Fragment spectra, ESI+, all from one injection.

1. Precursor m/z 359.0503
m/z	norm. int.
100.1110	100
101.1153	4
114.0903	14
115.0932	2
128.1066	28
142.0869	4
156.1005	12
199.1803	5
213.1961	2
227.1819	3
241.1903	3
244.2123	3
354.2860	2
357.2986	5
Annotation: Fragments with one fitting formula: 100.1110 C6H14N+. Ranked ion formulas (unconfirmed): C17H15N2O3S2+ (score 0.19, explains 56%); C13H15N2O8S+ (score 0.12, explains 56%). tR 350 s.

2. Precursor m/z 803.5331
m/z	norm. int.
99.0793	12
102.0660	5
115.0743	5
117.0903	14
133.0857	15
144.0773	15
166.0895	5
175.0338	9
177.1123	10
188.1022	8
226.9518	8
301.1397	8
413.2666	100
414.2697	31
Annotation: Ion formula probably C48H76NaO8+. Confidence 0.55. tR 869 s.
Peak formulas, by exact mass: 99.0793 = C6H11O+ | 115.0743 = C6H11O2+ | 117.0903 = C6H13O2+ | 175.0338 = C8H8NaO3+

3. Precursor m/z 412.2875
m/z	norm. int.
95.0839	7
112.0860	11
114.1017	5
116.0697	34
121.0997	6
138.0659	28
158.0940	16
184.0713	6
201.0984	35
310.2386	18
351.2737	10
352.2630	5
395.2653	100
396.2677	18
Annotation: Fragments with one fitting formula: 116.0697 C5H10NO2+. Ranked ion formulas (unconfirmed): C19H42NO8+ (score 0.26, explains 89%). tR 473 s.

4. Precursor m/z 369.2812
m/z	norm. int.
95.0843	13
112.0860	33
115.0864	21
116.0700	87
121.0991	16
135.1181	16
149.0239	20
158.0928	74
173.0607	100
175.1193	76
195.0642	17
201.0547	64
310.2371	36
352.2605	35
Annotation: Tentatively the lipid FA 13:1 amide of arginine (C19H36N4O3, [M+H]+). Confidence 0.58. tR 479 s.
Peak formulas, by exact mass: 95.0843 = C7H11+ | 112.0860 = C5H10N3+ | 115.0864 = C5H11N2O+ | 116.0700 = C5H10NO2+ | 121.0991 = C9H13+ | 149.0239 = C8H5O3+ | 173.0607 = C11H9O2+ | 201.0547 = C12H9O3+ | 310.2371 = C18H32NO3+ | 352.2605 = C19H34N3O3+

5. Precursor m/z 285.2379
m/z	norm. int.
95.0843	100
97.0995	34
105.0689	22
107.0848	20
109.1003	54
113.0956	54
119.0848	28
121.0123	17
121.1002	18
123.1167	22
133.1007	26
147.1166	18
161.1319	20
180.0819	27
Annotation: Fragments with one fitting formula: 123.1167 C9H15+, 97.0995 C7H13+. Ranked ion formulas (unconfirmed): C17H33O3+ (score 0.15, explains 83%). tR 656 s.

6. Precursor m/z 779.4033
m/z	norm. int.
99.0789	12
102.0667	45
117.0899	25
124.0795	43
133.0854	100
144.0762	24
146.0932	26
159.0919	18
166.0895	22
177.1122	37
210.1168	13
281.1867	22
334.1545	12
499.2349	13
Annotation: Ion formula probably C44H55N6O7+. This scan alone may not settle the call. Confidence 0.65. tR 604 s.
Peak formulas, by exact mass: 99.0789 = C6H11O+ | 102.0667 = C3H8N3O+ | 117.0899 = C6H13O2+ | 144.0762 = C5H10N3O2+ | 159.0919 = C10H11N2+ | 210.1168 = C5H16N5O4+

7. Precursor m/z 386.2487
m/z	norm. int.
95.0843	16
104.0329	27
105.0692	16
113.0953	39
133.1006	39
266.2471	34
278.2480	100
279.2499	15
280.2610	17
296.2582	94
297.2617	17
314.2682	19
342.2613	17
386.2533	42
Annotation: Likely formula C20H35NO6 ([M+H]+, ion C20H36NO6+). Confidence 0.80. tR 561 s.
Peak formulas, by exact mass: 95.0843 = C7H11+ | 104.0329 = C3H6NO3+ | 105.0692 = C8H9+ | 113.0953 = C7H13O+ | 133.1006 = C10H13+ | 266.2471 = C17H32NO+ | 278.2480 = C18H32NO+ | 280.2610 = C18H34NO+ | 296.2582 = C18H34NO2+ | 314.2682 = C18H36NO3+ | 342.2613 = C19H36NO4+ | 386.2533 = C20H36NO6+ (precursor)

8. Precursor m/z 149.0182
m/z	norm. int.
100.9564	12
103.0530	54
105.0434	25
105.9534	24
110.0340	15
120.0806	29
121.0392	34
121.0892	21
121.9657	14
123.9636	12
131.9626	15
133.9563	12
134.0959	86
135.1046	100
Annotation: No annotation. tR 868 s.

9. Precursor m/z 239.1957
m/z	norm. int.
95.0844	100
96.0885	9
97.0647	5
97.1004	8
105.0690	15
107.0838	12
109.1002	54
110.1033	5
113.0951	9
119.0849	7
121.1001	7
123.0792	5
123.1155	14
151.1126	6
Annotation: Unassigned. tR 589 s.

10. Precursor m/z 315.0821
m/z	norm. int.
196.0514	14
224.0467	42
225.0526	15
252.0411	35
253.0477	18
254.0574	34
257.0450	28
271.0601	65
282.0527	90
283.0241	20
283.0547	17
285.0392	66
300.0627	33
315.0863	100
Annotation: Likely formula C17H14O6 ([M+H]+, ion C17H15O6+). Confidence 0.81. tR 540 s.
Peak formulas, by exact mass: 253.0477 = C15H9O4+ | 257.0450 = C14H9O5+ | 271.0601 = C15H11O5+ | 285.0392 = C15H9O6+ | 315.0863 = C17H15O6+ (precursor)

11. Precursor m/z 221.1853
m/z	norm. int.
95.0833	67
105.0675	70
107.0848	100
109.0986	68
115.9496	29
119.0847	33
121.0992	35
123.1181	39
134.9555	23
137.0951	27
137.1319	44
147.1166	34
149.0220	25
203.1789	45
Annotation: Ranked ion formulas (unconfirmed): C10H25N2O3+ (score 0.10, explains 52%). tR 590 s.

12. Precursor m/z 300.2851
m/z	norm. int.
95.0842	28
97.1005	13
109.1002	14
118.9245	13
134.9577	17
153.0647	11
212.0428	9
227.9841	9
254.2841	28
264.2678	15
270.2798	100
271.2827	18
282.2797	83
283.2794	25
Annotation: Ion formula probably C18H38NO2+. Confidence 0.86. tR 606 s.
Peak formulas, by exact mass: 95.0842 = C7H11+ | 97.1005 = C7H13+ | 109.1002 = C8H13+ | 254.2841 = C17H36N+ | 264.2678 = C18H34N+ | 270.2798 = C17H36NO+ | 282.2797 = C18H36NO+

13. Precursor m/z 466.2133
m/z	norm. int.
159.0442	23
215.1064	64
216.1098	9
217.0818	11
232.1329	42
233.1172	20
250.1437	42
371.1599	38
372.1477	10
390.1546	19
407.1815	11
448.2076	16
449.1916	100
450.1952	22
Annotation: Tentatively CC(=O)NC1CC(=O)OC1C(O)C(=O)NC(CC(C)C)C1Cc2cccc(O)c2C(=O)O1 or a related isomer (C22H28N2O8, [M+NH4]+). Confidence 0.51. tR 384 s.
Peak formulas, by exact mass: 159.0442 = C10H7O2+ | 215.1064 = C14H15O2+ | 217.0818 = C8H13N2O5+ | 232.1329 = C14H18NO2+ | 233.1172 = C14H17O3+ | 250.1437 = C14H20NO3+ | 371.1599 = C20H23N2O5+ | 390.1546 = C20H24NO7+ | 407.1815 = C20H27N2O7+ | 448.2076 = C22H30N3O7+ | 449.1916 = C22H29N2O8+
Chance of each structure: CC(=O)NC1CC(=O)OC1C(O)C(=O)NC(CC(C)C)C1Cc2cccc(O)c2C(=O)O1 as [M+NH4]+ (0.38) | CC(=O)NC(CC(N)=O)C(O)C(O)C(=O)NC(CC(C)C)C1Cc2cccc(O)c2C(=O)O1 as [M+H]+ (0.14) | other (0.48)

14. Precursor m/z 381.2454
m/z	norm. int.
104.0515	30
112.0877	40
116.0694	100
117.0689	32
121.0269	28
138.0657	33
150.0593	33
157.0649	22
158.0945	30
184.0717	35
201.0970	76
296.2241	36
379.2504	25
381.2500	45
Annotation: Fragments with one fitting formula: 116.0694 C5H10NO2+. tR 449 s.

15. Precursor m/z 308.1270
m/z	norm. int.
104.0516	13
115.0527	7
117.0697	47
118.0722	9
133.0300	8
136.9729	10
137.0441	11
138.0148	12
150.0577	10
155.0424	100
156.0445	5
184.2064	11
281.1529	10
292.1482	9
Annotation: Ion formula probably C16H22NO3S+. This scan alone may not settle the call. Much of the strong signal is not assigned to this ion. tR 453 s.

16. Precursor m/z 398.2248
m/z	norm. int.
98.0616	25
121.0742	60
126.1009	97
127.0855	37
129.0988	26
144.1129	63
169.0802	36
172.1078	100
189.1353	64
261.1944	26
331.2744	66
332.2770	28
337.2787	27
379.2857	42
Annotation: Ion formula probably C17H37NO7P+. This scan alone may not settle the call. tR 515 s.

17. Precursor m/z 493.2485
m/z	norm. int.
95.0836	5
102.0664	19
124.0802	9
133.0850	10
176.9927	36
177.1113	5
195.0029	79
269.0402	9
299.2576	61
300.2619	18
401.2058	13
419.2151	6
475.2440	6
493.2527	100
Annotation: Probably LPG 15:0, C21H43O9P, as [M+Na]+. Confidence 0.89. tR 635 s.
Peak formulas, by exact mass: 133.0850 = C6H13O3+ | 177.1113 = C8H17O4+ | 299.2576 = C18H35O3+ | 475.2440 = C21H41NaO8P+ | 493.2527 = C21H43NaO9P+ (precursor)

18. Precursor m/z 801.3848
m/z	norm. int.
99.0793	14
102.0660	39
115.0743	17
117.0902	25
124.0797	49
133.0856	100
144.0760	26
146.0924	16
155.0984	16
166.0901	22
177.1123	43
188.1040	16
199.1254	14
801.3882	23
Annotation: Ion formula probably C44H54N6NaO7+. Another ion of the same compound would help confirm this. Confidence 0.58. tR 604 s.
Peak formulas, by exact mass: 99.0793 = C6H11O+ | 102.0660 = C3H8N3O+ | 115.0743 = C6H11O2+ | 117.0902 = C6H13O2+ | 801.3882 = C44H54N6NaO7+ (precursor)

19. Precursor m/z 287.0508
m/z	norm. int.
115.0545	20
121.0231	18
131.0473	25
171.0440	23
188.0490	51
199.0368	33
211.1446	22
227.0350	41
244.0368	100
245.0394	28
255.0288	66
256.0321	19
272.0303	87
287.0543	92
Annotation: Ion formula probably C15H11O6+. Confidence 0.55. tR 498 s.
Peak formulas, by exact mass: 115.0545 = C9H7+ | 131.0473 = C9H7O+ | 171.0440 = C11H7O2+ | 199.0368 = C12H7O3+ | 227.0350 = C13H7O4+ | 287.0543 = C15H11O6+ (precursor)

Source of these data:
Organism: Photorhabdus or Xenorhabdus
Acquired on: impact
Study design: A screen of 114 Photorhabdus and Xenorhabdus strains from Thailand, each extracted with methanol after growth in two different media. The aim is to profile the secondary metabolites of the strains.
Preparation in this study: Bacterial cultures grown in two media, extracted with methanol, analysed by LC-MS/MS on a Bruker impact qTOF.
Sample: material: bacterial culture extract; extract: methanol; method: Bruker impact qTOF LC-MS/MS
Project: PhotoXeno Thai screen
